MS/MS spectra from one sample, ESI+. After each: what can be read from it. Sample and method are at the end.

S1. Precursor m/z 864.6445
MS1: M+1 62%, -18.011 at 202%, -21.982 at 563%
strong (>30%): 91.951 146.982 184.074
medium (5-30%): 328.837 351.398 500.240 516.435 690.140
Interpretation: Tentative composition C50H91NO8P+. Some main peaks are unassigned, so the spectrum may be mixed. Retention time: 15.3 min. CE 27.5.

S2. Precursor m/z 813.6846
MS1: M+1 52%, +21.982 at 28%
strong (>30%): 184.074 [C5H15NO4P+]
Interpretation: Ion C47H94N2O6P+, likely [M+H]+ of C47H93N2O6P; structure open. Confidence 0.83. Retention time: 15.3 min. CE 27.5.

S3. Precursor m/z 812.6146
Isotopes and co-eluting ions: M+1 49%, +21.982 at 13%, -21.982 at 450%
strong (>30%): 146.982 184.074 [C5H15NO4P+]
medium (5-30%): 86.097 [C5H12N+] 91.952 185.077 264.269 [C18H34N+] 265.273 607.565 [C39H75O4+] 629.554 [C41H73O4+] 753.573
Interpretation: Lipid PC 38:3 (C46H86NO8P, [M+H]+); chains and positions are not fixed. This scan alone may not settle the call. Confidence 0.93. Retention time: 15.3 min. CE 27.5.

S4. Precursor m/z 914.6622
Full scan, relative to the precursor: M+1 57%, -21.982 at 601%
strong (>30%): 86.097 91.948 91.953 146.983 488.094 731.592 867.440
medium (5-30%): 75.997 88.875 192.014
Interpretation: Tentative composition C52H94NNaO8P+. This ion alone may not settle the call. Retention time: 15.3 min. CE 27.5.

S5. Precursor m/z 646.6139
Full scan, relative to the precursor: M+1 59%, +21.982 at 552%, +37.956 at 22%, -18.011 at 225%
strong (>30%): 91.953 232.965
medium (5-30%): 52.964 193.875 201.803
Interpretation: Likely inorganic or metal-containing ion. Confidence 0.65. Retention time: 15.3 min. CE 27.5.

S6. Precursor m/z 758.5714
strong (>30%): 184.074 [C5H15NO4P+]
medium (5-30%): 57.034 [C3H5O+] 57.070 [C4H9+] 71.086 [C5H11+] 85.101 [C6H13+] 617.592 [C41H77O3+]
Interpretation: Tentative composition C42H81NO8P+. Class: Glycerophospholipids. Confidence 0.54. The spectrum may be mixed. Retention time: 15.3 min. CE 27.5.

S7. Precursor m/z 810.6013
strong (>30%): 184.074 [C5H15NO4P+] 264.269 [C18H34N+] 627.591
medium (5-30%): 86.097 [C5H12N+] 146.982 626.586 751.583
weak (<5%): 282.281 [C18H36NO+]
Interpretation: Ion C46H85NO8P+, likely [M+H]+ of C46H84NO8P; structure open. Confidence 0.74. The spectrum may be mixed. Retention time: 15.3 min. CE 27.5.
Possible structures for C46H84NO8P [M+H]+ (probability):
CCCCCC=CCC=CCC=CCC=CCCCCCC(=O)OC(COC(=O)CCCCCCCCCCCCCCCCC)COP(=O)(O)OCCNC 5%
CCCCCC=CCC=CCC=CCC=CCCCC(=O)OC(COC(=O)CCCCCCCCCCCCCCCCCCC)COP(=O)(O)OCCNC 4%
other 91%

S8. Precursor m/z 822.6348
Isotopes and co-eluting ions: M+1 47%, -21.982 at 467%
strong (>30%): 86.097 [C5H12N+] 91.950 146.982 [C2H5NaO4P+] 184.074 639.574 763.569 [C43H81NaO7P+ (loss of C3H9N)]
medium (5-30%): 57.034 [C3H5O+] 57.070 [C4H9+] 71.086 [C5H11+] 85.102 [C6H13+] 91.955 402.068 617.586 822.624
Interpretation: Tentative composition C46H90NNaO7P+. Class: Glycerophospholipids. Confidence 0.79. Retention time: 15.4 min. CE 27.5.

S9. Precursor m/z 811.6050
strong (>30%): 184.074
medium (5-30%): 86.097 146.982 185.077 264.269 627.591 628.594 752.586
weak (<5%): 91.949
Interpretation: Tentatively the lipid PC 38:4 (C46H84NO8P, [M+H]+). What was isolated is the M+1 isotope of that ion. Confidence 0.70. The spectrum may be mixed. Retention time: 15.4 min. CE 27.5.

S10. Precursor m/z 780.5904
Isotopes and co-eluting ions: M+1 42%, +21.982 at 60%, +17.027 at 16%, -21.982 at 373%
strong (>30%): 57.070 [C4H9+] 71.086 [C5H11+] 85.101 [C6H13+] 120.966 146.982 [C2H5NaO4P+] 164.009 [C2H8NNaO4P+] 617.585 737.544 [C41H79NaO7P+ (loss of C2H5N)]
medium (5-30%): 57.034 [C3H5O+] 91.949 91.955 145.998 [C2H6NNaO3P+] 184.074 639.571 [C41H76NaO3+]
Interpretation: Tentative composition C43H84NNaO7P+. Confidence 0.76. Retention time: 15.4 min. CE 27.5.

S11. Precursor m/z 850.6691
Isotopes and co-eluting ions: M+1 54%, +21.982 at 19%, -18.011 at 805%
strong (>30%): 184.074 [C5H15NO4P+]
weak (<5%): 86.097 [C5H12N+] 91.949
Interpretation: Likely the lipid PC O-42:5 (C50H92NO7P, [M+H]+). Confidence 0.87. Retention time: 15.4 min. CE 27.5.

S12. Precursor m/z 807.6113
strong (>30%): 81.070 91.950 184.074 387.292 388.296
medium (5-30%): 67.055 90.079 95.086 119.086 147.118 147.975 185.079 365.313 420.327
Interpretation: Tentative composition C47H85NO7P+. What was isolated is the M+1 isotope of that ion. Confidence 0.82. The spectrum may be mixed. Retention time: 15.4 min. CE 27.5.

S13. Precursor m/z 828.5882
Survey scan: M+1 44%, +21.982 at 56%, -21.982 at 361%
strong (>30%): 184.074
medium (5-30%): 91.950 91.955 120.967 146.983 [C2H5NaO4P+] 165.014 185.078 379.706 458.970 497.966 687.566 785.547 [C45H79NaO7P+ (loss of C2H5N)]
Interpretation: Tentative composition C47H84NNaO7P+. This ion alone may not settle the call. Confidence 0.81. Retention time: 15.4 min. CE 27.5.

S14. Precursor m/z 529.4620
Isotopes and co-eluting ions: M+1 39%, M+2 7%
strong (>30%): 57.070 [C4H9+] 217.159 [C15H21O+] 219.175 [C15H23O+] 235.170 [C15H23O2+] 259.170 [C17H23O2+]
medium (5-30%): 71.086 [C5H11+] 85.101 [C6H13+] 149.060 [C9H9O2+] 161.097 [C11H13O+] 183.117 [C14H15+] 201.128 [C14H17O+] 231.175 [C16H23O+] 487.453 [C33H59O2+ (loss of C2H2O)] 529.464 [C35H61O3+ (precursor)]
Interpretation: Tentative composition C35H61O3+. Confidence 0.69. Retention time: 15.4 min. CE 27.5.
Possible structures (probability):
CCCCCCCCCCCCCCCCCCOC(=O)CC(O)c1cc(C(C)(C)C)c(O)c(C(C)(C)C)c1 as [M+H-H2O]+ 30%
CCCCCCCCCCCCCCCCCCOC(=O)C=Cc1cc(C(C)(C)C)c(O)c(C(C)(C)C)c1 as [M+H]+ 12%
other 58%

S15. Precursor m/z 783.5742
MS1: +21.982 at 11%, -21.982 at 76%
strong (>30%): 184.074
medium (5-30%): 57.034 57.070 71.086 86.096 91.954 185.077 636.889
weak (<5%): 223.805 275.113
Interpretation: Lipid PC 36:4 (C44H80NO8P, [M+H]+); chains and positions are not fixed. What was isolated is the M+1 isotope of that ion. Confidence 0.90. Retention time: 15.4 min. CE 27.5.

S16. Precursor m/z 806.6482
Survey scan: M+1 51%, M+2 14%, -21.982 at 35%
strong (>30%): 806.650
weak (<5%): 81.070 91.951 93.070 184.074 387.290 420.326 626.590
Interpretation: Precursor loses C6H12O6 to 626.590. Fragments with one fitting formula: 93.070 C7H9+, 81.070 C6H9+. Formula: undetermined. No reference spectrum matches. Retention time: 15.4 min. CE 27.5.

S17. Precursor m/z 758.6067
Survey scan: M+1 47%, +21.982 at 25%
strong (>30%): 57.070 [C4H9+] 71.086 [C5H11+] 85.101 [C6H13+] 184.074 [C5H15NO4P+]
medium (5-30%): 57.034 [C3H5O+] 99.117 [C7H15+] 617.589 [C41H77O3+]
weak (<5%): 113.133 [C8H17+]
Interpretation: Tentative composition C43H85NO7P+. Class: Glycerophospholipids. This ion alone may not settle the call. Confidence 0.74. Retention time: 15.4 min. CE 27.5.

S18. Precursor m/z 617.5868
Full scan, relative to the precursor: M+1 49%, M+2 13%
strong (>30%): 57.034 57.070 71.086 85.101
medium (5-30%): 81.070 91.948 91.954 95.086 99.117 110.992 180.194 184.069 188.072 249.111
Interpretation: Tentative formulas, best first: C41H77O3+, score 0.72; C36H77N2O5+, score 0.14. The first would be C41H76O3 as [M+H]+. If C41H77O3+: assigned ions: 99.117 C7H15+, 95.086 C7H11+, 85.101 C6H13+, 81.070 C6H9+, 71.086 C5H11+, 57.070 C4H9+, 57.034 C3H5O+. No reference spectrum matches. Retention time: 15.4 min. CE 27.5.

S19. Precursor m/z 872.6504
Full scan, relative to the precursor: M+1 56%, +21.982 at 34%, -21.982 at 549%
strong (>30%): 71.086 [C5H11+] 86.097 [C5H12N+] 91.950 146.982 [C2H5NaO4P+] 689.583 813.573 [C47H83NaO7P+ (loss of C3H9N)]
medium (5-30%): 72.068 237.965 367.788 450.346 582.720 628.174
Interpretation: Ion C50H92NNaO7P+, likely [M+Na]+ of C50H92NO7P; structure open. Confidence 0.72. Retention time: 15.4 min. CE 27.5.

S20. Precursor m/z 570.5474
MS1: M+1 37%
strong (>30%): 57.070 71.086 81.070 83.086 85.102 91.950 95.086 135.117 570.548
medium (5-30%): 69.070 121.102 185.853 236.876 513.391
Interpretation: Fragments with one fitting formula: 135.117 C10H15+, 121.102 C9H13+, 95.086 C7H11+, 85.102 C6H13+, 83.086 C6H11+, 81.070 C6H9+, 71.086 C5H11+, 69.070 C5H9+, 57.070 C4H9+. Formula: undetermined. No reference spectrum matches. Retention time: 15.4 min. CE 27.5.

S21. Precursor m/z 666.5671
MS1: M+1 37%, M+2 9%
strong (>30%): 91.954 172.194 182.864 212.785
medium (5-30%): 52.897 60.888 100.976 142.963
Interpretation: Likely inorganic or metal-containing ion. Confidence 0.65. Retention time: 15.5 min. CE 27.5.

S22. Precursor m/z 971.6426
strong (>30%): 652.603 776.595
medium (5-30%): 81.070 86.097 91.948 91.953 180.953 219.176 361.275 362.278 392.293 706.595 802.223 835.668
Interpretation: Fragments with one fitting formula: 86.097 C5H12N+, 81.070 C6H9+. Commonly read as 86.097 (leucine or isoleucine immonium), though other structures fit. Formula: undetermined. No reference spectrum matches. The spectrum may be mixed. Retention time: 15.5 min. CE 27.5.

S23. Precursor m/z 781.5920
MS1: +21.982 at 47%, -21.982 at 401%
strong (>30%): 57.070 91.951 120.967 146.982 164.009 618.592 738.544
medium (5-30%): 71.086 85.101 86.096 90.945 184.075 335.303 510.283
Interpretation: Tentative composition C43H84NNaO7P+. Class: Glycerophospholipids. What was isolated is the M+1 isotope of that ion. Confidence 0.68. Retention time: 15.5 min. CE 27.5.

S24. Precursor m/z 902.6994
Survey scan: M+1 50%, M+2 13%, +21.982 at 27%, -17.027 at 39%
strong (>30%): 184.074 [C5H15NO4P+]
medium (5-30%): 91.950
weak (<5%): 86.097 [C5H12N+]
Interpretation: Ion C54H97NO7P+, likely [M+H]+ of C54H96NO7P; structure open. Confidence 0.81. Retention time: 15.5 min. CE 27.5.

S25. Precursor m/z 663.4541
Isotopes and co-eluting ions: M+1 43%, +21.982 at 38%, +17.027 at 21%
strong (>30%): 91.949 439.202 [C26H32O4P+] 495.267 [C30H40O4P+] 551.327 [C34H48O4P+]
medium (5-30%): 57.070 [C4H9+] 82.969 91.955 155.860
Interpretation: Tentatively Tris(2,4-di-tert-butylphenyl)phosphate, CC(C)(C)c1ccc(OP(=O)(Oc2ccc(C(C)(C)C)cc2C(C)(C)C)Oc2ccc(C(C)(C)C)cc2C(C)(C)C)c(C(C)(C)C)c1 (C42H63O4P, [M+H]+). Confidence 0.67. Retention time: 15.5 min. CE 27.5.
Possible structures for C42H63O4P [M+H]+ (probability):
Tris(2,4-di-tert-butylphenyl)phosphate, CC(C)(C)c1ccc(OP(=O)(Oc2ccc(C(C)(C)C)cc2C(C)(C)C)Oc2ccc(C(C)(C)C)cc2C(C)(C)C)c(C(C)(C)C)c1 67%
tris(3,5-ditert-butylphenyl) phosphate, CC(C)(C)c1cc(OP(=O)(Oc2cc(C(C)(C)C)cc(C(C)(C)C)c2)Oc2cc(C(C)(C)C)cc(C(C)(C)C)c2)cc(C(C)(C)C)c1 7%
other 26%

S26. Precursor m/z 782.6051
strong (>30%): 184.074 [C5H15NO4P+]
weak (<5%): 71.086 [C5H11+] 85.102 [C6H13+]
Interpretation: Tentative composition C45H85NO7P+. The spectrum may be mixed. Retention time: 15.5 min. CE 27.5.

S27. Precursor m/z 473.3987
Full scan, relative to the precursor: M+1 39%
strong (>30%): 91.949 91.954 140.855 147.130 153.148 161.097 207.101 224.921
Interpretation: Tentatively alpha-TOCHOPHERYL ACETATE, CC(=O)Oc1c(C)c(C)c2c(c1C)CCC(C)(CCCC(C)CCCC(C)CCCC(C)C)O2 or a related isomer (C31H52O3, [M+H]+). Some main peaks are unassigned, so the spectrum may be mixed. Retention time: 15.5 min. CE 27.5.

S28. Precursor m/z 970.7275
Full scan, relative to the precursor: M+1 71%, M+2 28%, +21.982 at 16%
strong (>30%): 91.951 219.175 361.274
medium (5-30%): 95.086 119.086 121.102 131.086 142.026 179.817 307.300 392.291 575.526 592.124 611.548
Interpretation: Fragments with one fitting formula: 131.086 C10H11+, 121.102 C9H13+, 119.086 C9H11+, 95.086 C7H11+. Formula: undetermined. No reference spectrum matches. Retention time: 15.5 min. CE 27.5.

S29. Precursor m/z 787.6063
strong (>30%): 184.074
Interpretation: The ion is C44H85NO8P+. Class: Glycerophospholipids. What was isolated is the M+1 isotope of that ion. Confidence 0.97. The spectrum may be mixed. Retention time: 15.5 min. CE 27.5.

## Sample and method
Sample origin: Mus musculus
MS platform: Thermo Q Exactive Orbitrap
Medium: high-fat diet
Treatment: dimethyl fumarate
Material: blood plasma
This injection: sample source: Plasma
Project: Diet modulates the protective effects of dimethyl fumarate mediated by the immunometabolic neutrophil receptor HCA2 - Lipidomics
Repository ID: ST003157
